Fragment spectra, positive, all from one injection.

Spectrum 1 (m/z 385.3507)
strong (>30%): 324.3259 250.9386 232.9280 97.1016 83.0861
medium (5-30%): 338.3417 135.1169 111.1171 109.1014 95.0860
Composition C23H46NO3+; not identified further. The selected precursor is its M+1 isotope peak. RT 3.3 min.

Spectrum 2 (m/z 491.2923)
strong (>30%): 379.1665 [C20H28O5P+] 323.1040 [C16H20O5P+] 267.0414 [C12H12O5P+] 149.0961 [C10H13O+] 57.0707 [C4H9+]
medium (5-30%): 435.2293 [C24H36O5P+ (C4H8 lost)] 380.1703 324.1073 271.1095 [C13H20O4P+] 205.1585 [C14H21O+]
Ion C28H44O5P+, likely [M+H]+ of C28H43O5P; structure open. This scan alone may not settle the call. RT 3.3 min.

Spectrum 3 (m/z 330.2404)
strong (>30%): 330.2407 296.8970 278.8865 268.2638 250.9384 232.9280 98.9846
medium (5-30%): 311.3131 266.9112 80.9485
Composition C19H33NNaO2+; not identified further. This ion alone may not settle the call. RT 3.3 min.

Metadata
Organism or sample type: Mus musculus
Mass spectrometer: Q Exactive Plus
Treatment: untreated control
Strain: Neuro-2a
Material: cells
Dose: 0
Study: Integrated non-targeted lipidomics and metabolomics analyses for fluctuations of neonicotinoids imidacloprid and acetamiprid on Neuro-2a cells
